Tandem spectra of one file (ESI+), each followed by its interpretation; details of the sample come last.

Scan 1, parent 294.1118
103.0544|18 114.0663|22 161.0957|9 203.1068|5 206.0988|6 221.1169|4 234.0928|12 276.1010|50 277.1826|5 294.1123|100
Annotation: Tentatively oxaprozin, O=C(O)CCc1nc(-c2ccccc2)c(-c2ccccc2)o1 (C18H15NO3, [M+H]+). Estimated probability 0.50. Observed at 22 s.
Candidates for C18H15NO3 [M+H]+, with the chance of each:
oxaprozin, O=C(O)CCc1nc(-c2ccccc2)c(-c2ccccc2)o1, p=0.50
other, p=0.50
Annotated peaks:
m/z 294.1123 C18H16NO3+ precursor
m/z 276.1010 C18H14NO2+ loss of H2O
m/z 234.0928 C16H12NO+ loss of C2H4O2
m/z 103.0544 C8H7+

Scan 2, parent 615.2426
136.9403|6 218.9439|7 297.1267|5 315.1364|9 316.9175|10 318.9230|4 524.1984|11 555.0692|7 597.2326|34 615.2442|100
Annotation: Best ion formula, uncertain: C33H35N4O8+. Estimated probability 0.56. Observed at 23 s.
Candidates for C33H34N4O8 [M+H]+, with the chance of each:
COc1cc(-c2ccc(N3CCCN(c4ccc(-c5cc(OC)c(C(=O)O)c(OC)c5)cn4)CC3)nc2)cc(OC)c1C(=O)O, p=0.23
other, p=0.77
Annotated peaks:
m/z 615.2442 C33H35N4O8+ precursor
m/z 597.2326 C33H33N4O7+ loss of H2O
m/z 524.1984 C31H28N2O6+•
m/z 297.1267 C22H17O+

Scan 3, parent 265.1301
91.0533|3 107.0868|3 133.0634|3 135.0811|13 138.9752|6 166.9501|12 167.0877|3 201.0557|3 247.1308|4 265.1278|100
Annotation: Fragments with one fitting formula: 135.0811 C9H11O+. Formula: undetermined. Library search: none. Observed at 27 s.

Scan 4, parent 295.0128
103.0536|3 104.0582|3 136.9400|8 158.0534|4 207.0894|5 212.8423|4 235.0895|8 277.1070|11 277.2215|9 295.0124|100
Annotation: Reads as inorganic or metal-containing ion. This scan alone may not settle the call. Estimated probability 0.77. Observed at 27 s.

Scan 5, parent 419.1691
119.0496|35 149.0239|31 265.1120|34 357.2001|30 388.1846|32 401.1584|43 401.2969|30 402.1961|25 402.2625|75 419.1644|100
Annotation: Losses from the precursor: H2O to 401.1584. Formula: undetermined. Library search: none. Observed at 30 s.

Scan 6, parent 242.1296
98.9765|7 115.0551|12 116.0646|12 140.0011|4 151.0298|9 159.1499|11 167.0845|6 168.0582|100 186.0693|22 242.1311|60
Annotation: Fragments with one fitting formula: 115.0551 C9H7+. Ranked ion formulas (unconfirmed): C14H16N3O+ (score 0.14, explains 28%). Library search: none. Observed at 32 s.

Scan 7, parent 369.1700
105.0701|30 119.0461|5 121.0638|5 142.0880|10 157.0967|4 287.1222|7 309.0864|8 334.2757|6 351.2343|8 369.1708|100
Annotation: Best ion formula, uncertain: C22H25O5+. This ion alone may not settle the call. Observed at 32 s.

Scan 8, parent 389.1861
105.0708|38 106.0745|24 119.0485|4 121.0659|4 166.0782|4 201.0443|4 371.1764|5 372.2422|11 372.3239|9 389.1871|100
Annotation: Losses from the precursor: H2O to 371.1764. Ranked ion formulas (unconfirmed): C24H25N2O3+ (score 0.72, explains 65%). Top candidate: [M+H]+ of C24H24N2O3. Under C24H25N2O3+: fragment formulas: 371.1764 C24H23N2O2+, 121.0659 C8H9O+, 119.0485 C8H7O+, 105.0708 C8H9+. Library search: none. Observed at 32 s.

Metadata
Method: positive mode
Run type: pooled QC
Data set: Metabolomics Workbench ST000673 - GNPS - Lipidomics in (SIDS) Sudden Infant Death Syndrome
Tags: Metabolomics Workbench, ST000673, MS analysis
